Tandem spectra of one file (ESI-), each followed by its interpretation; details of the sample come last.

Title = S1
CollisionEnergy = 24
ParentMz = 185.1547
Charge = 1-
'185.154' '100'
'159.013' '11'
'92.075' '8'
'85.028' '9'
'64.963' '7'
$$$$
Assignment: Best ion formula, uncertain: C11H21O2-. The spectrum may be mixed. It comes off at 3.8 min.

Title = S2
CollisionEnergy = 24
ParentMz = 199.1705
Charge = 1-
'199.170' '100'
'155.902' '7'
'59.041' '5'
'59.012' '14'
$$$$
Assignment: Best ion formula, uncertain: C12H23O2-. It comes off at 3.8 min.

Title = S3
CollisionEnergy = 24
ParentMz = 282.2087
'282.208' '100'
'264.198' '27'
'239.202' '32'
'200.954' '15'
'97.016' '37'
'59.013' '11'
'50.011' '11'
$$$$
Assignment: Best ion formula, uncertain: C16H28NO3-. Confidence 0.59. It comes off at 3.8 min.
Peak formulas, by exact mass: m/z 59.013 C2H3O2-; m/z 239.202 C15H27O2-; m/z 264.198 C16H26NO2-; m/z 282.208 C16H28NO3- precursor

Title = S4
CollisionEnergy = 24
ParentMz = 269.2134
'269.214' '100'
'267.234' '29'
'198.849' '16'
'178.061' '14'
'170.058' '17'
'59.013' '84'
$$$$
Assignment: Best ion formula, uncertain: C16H29O3-. This scan alone may not settle the call. Confidence 0.69. The spectrum may be mixed. It comes off at 3.8 min.
Peak formulas, by exact mass: m/z 59.013 C2H3O2-; m/z 269.214 C16H29O3- precursor

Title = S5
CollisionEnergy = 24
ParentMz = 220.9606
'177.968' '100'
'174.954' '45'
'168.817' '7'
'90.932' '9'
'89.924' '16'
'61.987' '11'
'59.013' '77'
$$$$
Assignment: Reads as inorganic or metal-containing ion. Confidence 0.80. It comes off at 3.8 min.

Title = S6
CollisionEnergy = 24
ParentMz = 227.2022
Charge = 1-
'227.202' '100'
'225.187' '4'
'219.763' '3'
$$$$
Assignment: Best ion formula, uncertain: C14H27O2-. This scan alone may not settle the call. It comes off at 3.8 min.

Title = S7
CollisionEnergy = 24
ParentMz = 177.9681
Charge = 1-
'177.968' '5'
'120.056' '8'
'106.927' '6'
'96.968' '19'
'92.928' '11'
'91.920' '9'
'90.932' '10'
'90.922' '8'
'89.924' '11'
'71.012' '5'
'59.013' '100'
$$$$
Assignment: Reads as inorganic or metal-containing ion. Confidence 0.80. It comes off at 3.8 min.

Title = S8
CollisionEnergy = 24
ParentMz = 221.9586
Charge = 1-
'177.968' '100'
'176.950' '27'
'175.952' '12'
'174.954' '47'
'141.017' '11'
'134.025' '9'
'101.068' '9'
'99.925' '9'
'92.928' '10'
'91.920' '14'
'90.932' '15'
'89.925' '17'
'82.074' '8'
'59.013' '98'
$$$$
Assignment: Reads as inorganic or metal-containing ion. Confidence 0.80. It comes off at 3.8 min.

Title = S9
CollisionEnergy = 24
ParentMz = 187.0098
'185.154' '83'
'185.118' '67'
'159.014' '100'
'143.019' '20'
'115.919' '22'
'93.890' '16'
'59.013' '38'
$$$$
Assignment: Precursor loses CO to 159.014. It comes off at 3.9 min.

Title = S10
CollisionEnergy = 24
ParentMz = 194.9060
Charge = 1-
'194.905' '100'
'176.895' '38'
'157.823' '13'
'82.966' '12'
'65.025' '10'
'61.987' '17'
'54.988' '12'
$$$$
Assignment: Reads as inorganic or metal-containing ion. Confidence 0.65. It comes off at 3.9 min.

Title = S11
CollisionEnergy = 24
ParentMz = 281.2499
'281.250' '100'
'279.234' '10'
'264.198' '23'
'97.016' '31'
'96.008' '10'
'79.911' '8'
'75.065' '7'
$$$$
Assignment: Best ion formula, uncertain: C18H33O2-. This scan alone may not settle the call. It comes off at 3.9 min.

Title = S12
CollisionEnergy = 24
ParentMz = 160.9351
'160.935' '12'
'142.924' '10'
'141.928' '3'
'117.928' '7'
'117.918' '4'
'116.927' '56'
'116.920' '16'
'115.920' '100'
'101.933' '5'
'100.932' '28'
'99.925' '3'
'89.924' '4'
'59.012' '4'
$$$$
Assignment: Reads as inorganic or metal-containing ion. Confidence 0.80. It comes off at 3.9 min.

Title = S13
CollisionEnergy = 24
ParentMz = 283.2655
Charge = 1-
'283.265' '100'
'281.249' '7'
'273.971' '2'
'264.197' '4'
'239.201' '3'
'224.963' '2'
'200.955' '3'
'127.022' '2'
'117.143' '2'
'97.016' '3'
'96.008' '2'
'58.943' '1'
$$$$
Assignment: C18H35O2-; most likely C18H36O2 as [M-H]-. No structure assigned. It comes off at 3.9 min.

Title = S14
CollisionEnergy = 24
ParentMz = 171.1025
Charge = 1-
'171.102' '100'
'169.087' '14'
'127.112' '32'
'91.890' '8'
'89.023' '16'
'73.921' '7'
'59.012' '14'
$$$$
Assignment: Best ion formula, uncertain: C9H15O3-. This scan alone may not settle the call. Confidence 0.76. The spectrum may be mixed. It comes off at 3.9 min.
Peak formulas, by exact mass: m/z 59.012 C2H3O2-; m/z 89.023 C3H5O3-; m/z 127.112 C8H15O-; m/z 171.102 C9H15O3- precursor

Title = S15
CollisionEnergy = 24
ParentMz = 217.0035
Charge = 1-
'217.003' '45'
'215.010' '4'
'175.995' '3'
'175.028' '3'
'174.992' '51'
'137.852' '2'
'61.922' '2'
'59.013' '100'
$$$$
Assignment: Precursor loses C2H2O to 174.992. Candidate ion formulas, none certain: C4H11O6P2- (score 0.67, explains 63%). The first would be C4H12O6P2 as [M-H]-. If C4H11O6P2-: assigned ions: 174.992 C2H9O5P2-, 59.013 C2H3O2-. It comes off at 3.9 min.

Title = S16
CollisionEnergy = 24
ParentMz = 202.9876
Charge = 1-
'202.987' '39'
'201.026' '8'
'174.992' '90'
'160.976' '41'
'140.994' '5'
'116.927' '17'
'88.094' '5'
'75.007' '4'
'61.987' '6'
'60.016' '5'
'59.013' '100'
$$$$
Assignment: Precursor loses CO to 174.992. Candidate ion formulas, none certain: C5H4N2O5P- (score 0.15, explains 70%). It comes off at 3.9 min.

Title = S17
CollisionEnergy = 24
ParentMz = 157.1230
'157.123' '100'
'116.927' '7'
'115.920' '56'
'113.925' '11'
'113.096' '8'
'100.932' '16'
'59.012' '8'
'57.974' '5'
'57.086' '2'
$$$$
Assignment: Best ion formula, uncertain: C9H17O2-. It comes off at 3.9 min.

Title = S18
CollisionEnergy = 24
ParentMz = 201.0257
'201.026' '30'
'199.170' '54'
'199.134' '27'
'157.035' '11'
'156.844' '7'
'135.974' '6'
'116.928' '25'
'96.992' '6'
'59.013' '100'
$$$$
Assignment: Precursor loses CO2 to 157.035. It comes off at 4.0 min.

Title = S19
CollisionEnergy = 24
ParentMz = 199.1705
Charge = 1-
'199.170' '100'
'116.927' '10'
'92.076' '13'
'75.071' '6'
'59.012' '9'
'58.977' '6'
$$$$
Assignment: Best ion formula, uncertain: C12H23O2-. It comes off at 4.0 min.

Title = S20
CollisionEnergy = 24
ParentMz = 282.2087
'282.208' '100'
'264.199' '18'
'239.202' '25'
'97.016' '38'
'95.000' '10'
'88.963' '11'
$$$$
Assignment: Best ion formula, uncertain: C16H28NO3-. This scan alone may not settle the call. Confidence 0.81. It comes off at 4.0 min.
Peak formulas, by exact mass: m/z 239.202 C15H27O2-; m/z 264.199 C16H26NO2-; m/z 282.208 C16H28NO3- precursor

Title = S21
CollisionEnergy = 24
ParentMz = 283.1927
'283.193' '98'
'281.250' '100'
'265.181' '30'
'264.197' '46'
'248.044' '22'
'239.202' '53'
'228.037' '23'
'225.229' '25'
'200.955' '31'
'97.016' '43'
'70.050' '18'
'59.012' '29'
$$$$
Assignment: Precursor loses CO2 to 239.202. The spectrum may be mixed. It comes off at 4.0 min.

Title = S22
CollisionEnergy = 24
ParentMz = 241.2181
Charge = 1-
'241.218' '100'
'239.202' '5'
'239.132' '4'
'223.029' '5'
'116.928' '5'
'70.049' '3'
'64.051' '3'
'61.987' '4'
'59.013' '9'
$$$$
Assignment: Best ion formula, uncertain: C15H29O2-. It comes off at 4.0 min.

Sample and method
Organism: Homo sapiens
Mass spectrometer: Thermo Q Exactive Orbitrap
Study design: Untargeted lipidomics of three human cell types (THP1, K562 and mobilized peripheral blood CD34+ cells) at baseline, focusing on phospholipids relevant to endosomal antiviral immunity. The design compares cell types, each with three replicates, in both ionisation polarities.
This injection: material: cultured cells; genotype: IFITM3 overexpression; strain: K562; group: K562 Oe-IFITM3; chromatography: Reversed phase; ACQUITY UPLC HSS T3 (150 x 2.1mm,1.8um)
Data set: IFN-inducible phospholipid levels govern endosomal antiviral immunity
